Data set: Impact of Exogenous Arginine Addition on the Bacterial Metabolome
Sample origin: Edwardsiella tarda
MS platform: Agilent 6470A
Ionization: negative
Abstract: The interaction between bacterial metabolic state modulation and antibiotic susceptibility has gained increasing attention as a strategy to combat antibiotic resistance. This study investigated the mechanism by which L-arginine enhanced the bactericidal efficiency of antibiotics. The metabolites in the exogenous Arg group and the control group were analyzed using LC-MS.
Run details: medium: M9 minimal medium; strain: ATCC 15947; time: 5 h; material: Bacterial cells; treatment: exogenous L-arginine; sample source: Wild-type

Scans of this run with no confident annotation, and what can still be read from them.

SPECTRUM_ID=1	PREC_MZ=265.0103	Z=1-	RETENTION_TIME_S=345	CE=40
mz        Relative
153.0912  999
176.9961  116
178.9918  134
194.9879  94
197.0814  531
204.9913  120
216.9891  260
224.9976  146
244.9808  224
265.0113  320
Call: Tentative composition C8H4F7O2-. Much of the strong signal is not assigned to this ion. The spectrum may be mixed.

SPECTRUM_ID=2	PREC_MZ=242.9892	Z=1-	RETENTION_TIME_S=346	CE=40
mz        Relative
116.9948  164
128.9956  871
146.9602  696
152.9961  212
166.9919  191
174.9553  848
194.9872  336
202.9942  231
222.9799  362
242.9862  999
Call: Tentative composition C8H2F5O3-. The selected precursor is its M+2 isotope peak. Confidence 0.52. The spectrum may be mixed.

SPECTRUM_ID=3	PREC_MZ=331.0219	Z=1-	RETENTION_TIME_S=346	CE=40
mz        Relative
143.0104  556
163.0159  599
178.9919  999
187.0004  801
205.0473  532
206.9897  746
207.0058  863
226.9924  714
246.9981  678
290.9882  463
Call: Formula candidates: C11H11N2O8S-, score 0.26. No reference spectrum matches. The spectrum may be mixed.

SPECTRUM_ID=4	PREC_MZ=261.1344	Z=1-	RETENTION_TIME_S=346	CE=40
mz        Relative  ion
90.9322   215
99.9247   243
116.9947  145
125.0960  999       C8H13O- (C4H8O5 lost)
187.0969  930       C9H15O4- (C3H6O2 lost)
200.9966  192
221.0060  178
240.9861  196
241.0155  145
261.1344  714       C12H21O6- (precursor)
Call: Tentative composition C12H21O6-. Confidence 0.87. The spectrum may be mixed.

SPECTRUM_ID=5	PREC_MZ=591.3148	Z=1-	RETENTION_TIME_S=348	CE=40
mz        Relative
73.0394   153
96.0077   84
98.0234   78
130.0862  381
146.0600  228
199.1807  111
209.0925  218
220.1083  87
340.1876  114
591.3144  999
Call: No confident formula. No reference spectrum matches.

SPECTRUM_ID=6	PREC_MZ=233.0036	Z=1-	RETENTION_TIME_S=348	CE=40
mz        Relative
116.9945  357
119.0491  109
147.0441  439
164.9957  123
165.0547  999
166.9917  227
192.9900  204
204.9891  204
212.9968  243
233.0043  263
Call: Tentative composition C7H3F6O2-. Another ion of the same compound would help confirm this. The spectrum may be mixed.

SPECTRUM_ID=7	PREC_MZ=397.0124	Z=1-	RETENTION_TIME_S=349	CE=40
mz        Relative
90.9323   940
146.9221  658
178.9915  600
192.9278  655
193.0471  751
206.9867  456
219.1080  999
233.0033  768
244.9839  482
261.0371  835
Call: No confident formula. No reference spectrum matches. The spectrum may be mixed.

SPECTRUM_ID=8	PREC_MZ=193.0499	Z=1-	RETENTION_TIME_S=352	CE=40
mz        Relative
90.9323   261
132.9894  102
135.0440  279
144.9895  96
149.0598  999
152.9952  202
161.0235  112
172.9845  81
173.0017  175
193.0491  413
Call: Composition C8H10NaO4-; not identified further. Another ion of the same compound would help confirm this. The spectrum may be mixed.

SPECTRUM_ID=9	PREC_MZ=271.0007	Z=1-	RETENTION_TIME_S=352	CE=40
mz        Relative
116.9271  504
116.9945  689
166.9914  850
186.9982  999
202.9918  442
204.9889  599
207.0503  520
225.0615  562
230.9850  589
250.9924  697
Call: Losses from the precursor: HF to 250.9924. No confident formula. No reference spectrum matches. The spectrum may be mixed.

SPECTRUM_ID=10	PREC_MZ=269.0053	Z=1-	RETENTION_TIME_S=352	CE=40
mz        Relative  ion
116.9944  999       C5F3- (C2H4F4O3 lost)
154.9916  546
164.9959  609
182.9868  912
185.0021  519
205.0088  420       C6H3F6O- (CHFO2 lost)
220.9836  438       C6F7O- (CH4O2 lost)
228.9885  988
248.9770  562
249.0021  760
Call: Tentative composition C7H4F7O3-. A better scan would help confirm this. Confidence 0.89. The spectrum may be mixed.

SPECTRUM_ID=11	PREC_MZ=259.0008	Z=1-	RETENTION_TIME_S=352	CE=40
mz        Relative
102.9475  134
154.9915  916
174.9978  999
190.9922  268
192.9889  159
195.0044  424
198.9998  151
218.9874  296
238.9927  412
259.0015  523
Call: Tentative composition C8H4F5O4-. Another ion of the same compound would help confirm this. Much of the strong signal is not assigned to this ion.

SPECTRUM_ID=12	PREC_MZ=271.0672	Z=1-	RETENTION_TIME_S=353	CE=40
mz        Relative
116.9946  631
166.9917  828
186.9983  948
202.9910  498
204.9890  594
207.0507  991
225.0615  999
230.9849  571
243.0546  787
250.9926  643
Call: Losses from the precursor: CH2O2 to 225.0615, CH2O2 + H2O to 207.0507. Formula candidates: C9H11N4O6-, score 0.19. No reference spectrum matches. The spectrum may be mixed.

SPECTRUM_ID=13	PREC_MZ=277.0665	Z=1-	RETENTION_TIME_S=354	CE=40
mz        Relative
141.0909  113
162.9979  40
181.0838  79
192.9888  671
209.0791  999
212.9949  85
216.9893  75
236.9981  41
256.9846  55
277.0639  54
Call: Formula candidates: C11H18O4PS-, score 0.16. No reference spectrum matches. The spectrum may be mixed.

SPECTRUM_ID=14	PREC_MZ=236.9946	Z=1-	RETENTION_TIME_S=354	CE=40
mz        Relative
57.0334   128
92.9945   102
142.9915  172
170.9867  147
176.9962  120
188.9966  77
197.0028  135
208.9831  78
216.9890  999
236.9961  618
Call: Losses from the precursor: HF to 216.9890. No confident formula. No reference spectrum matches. The spectrum may be mixed.

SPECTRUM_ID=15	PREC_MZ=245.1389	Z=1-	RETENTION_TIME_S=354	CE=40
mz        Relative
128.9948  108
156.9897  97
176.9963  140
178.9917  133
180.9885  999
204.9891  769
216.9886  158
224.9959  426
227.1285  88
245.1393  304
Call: Tentative composition C12H21O5-. Much of the strong signal is not assigned to this ion. The spectrum may be mixed.

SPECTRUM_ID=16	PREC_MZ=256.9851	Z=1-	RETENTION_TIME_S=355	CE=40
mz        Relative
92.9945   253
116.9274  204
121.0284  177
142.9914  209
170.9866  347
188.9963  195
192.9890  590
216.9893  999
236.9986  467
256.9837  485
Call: No confident formula. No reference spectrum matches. The spectrum may be mixed.

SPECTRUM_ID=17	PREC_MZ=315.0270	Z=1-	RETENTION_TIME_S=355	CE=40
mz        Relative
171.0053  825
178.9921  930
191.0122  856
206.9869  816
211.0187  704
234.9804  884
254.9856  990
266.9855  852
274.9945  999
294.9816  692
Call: Formula candidates: C11H11N2O7S-, score 0.22. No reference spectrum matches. The spectrum may be mixed.

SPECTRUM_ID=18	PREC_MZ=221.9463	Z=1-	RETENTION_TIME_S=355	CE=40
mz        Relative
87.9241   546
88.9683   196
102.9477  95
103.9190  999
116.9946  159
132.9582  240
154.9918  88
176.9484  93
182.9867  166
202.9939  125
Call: Reads as inorganic or metal-containing ion. Confidence 0.80.

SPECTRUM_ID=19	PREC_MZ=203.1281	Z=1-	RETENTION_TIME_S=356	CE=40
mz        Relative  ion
116.9945  223
119.0101  25
154.9916  126
171.1018  999       C9H15O3- (CH4O lost)
172.1049  41
182.9869  274
183.0052  34
Call: Ion C10H19O4-, likely [M-H]- of C10H20O4; structure open. Confidence 0.90.

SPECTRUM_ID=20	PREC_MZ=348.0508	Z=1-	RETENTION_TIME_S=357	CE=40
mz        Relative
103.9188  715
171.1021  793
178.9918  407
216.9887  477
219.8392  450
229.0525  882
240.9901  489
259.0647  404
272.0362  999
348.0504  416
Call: Formula candidates: C11H14N3O8S-, score 0.34. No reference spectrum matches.

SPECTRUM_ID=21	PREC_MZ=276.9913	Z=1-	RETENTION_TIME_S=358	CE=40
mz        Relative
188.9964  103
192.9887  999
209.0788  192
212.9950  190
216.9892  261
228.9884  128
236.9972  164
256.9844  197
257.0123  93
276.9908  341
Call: Losses from the precursor: HF to 256.9844, CH4S to 228.9884. No confident formula. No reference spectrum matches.

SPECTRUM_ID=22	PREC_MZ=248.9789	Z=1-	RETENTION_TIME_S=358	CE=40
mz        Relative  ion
112.9844  999       C2F3O2- (C5F4 lost)
116.9945  184       C5F3- (C2F4O2 lost)
154.9912  105       C5F5- (C2F2O2 lost)
161.0014  78
178.9919  79        C7F5- (F2O2 lost)
182.9865  132       C6F5O- (CF2O lost)
188.9962  110
209.0026  89
228.9884  523
248.9766  257       C7F7O2- (precursor)
Call: Tentative composition C7F7O2-. Confidence 0.54. The spectrum may be mixed.

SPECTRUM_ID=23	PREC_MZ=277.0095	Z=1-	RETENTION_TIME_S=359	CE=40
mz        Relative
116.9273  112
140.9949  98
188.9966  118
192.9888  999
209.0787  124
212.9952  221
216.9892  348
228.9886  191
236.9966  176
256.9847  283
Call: Losses from the precursor: C2H4O2 to 216.9892. No confident formula. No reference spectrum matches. The spectrum may be mixed.

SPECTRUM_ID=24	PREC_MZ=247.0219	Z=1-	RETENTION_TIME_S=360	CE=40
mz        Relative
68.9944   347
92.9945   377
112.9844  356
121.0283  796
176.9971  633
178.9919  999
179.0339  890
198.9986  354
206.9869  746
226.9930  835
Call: Tentative composition C10H6F3O4-. The spectrum may be mixed.

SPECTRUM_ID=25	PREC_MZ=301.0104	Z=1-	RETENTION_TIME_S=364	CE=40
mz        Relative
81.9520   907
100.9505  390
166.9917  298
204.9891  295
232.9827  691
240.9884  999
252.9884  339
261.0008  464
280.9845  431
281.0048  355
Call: Losses from the precursor: HF to 281.0048, C2H4O2 to 240.9884. No confident formula. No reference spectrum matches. The spectrum may be mixed.

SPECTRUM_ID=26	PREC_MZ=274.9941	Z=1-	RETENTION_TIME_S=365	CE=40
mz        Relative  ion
92.9944   253
131.0490  999
178.9917  172
206.8971  225
206.9872  231
207.0656  657
214.9925  287
235.0036  181
254.9842  983       C7H2F6NaO2- (HF lost)
274.9909  609       C7H3F7NaO2- (precursor)
Call: Tentative composition C7H3F7NaO2-. Another ion of the same compound would help confirm this. Confidence 0.53. The spectrum may be mixed.

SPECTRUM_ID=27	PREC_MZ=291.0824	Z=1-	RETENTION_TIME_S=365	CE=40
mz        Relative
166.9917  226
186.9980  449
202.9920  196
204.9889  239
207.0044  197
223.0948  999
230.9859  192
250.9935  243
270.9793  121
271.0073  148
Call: Formula candidates: C10H15N2O8-, score 0.37. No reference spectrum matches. The spectrum may be mixed.

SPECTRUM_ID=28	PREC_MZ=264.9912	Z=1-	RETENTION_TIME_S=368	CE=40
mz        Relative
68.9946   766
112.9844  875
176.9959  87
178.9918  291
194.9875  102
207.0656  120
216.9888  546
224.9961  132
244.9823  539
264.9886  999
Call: Losses from the precursor: CH4S to 216.9888, C3H2O3 to 178.9918. No confident formula. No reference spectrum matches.

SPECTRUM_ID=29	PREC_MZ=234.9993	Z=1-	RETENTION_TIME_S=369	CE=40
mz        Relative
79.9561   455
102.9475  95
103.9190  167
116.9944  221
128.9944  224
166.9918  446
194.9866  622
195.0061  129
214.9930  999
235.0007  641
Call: Losses from the precursor: HF to 214.9930. No confident formula. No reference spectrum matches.

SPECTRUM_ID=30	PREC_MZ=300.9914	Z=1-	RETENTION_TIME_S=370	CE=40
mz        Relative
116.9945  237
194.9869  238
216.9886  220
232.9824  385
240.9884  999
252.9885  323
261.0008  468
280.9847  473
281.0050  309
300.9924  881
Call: Losses from the precursor: HF to 280.9847, CH4S to 252.9885. No confident formula. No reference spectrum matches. The spectrum may be mixed.

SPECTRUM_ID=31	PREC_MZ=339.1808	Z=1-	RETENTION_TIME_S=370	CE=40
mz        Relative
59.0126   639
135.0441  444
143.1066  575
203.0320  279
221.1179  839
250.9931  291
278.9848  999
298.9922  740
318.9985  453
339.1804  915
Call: Tentative composition C18H27O6-. Much of the strong signal is not assigned to this ion. The spectrum may be mixed.

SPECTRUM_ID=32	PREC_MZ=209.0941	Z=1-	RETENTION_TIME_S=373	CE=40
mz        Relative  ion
59.0126   26
78.9579   999       O3P- (C8H18O lost)
92.9945   100
140.9946  78
142.9913  61
153.0312  340       C4H10O4P- (C4H8 lost)
161.0010  50
180.9891  44
188.9964  96
209.0947  569       C8H18O4P- (precursor)
Call: Tentatively Di-n-butyl phosphate, CCCCOP(=O)(O)OCCCC (C8H19O4P, [M-H]-). Confidence 0.60.
Chance of each structure for C8H19O4P [M-H]-: Di-n-butyl phosphate, CCCCOP(=O)(O)OCCCC 60% | ditert-butyl hydrogen phosphate, CC(C)(C)OP(=O)(O)OC(C)(C)C 9% | something else 31%

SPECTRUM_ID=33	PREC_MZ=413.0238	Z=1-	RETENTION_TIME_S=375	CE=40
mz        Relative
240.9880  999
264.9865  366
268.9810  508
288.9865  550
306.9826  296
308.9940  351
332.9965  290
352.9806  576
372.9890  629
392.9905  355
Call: Formula candidates: C11H14N2O13P-, score 0.43. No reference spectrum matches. The spectrum may be mixed.

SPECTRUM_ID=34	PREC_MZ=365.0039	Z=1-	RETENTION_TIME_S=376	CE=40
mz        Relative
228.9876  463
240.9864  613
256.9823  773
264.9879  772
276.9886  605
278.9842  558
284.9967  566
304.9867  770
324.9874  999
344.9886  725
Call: Formula candidates: C9H9N4O10S-, score 0.10. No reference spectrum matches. The spectrum may be mixed.
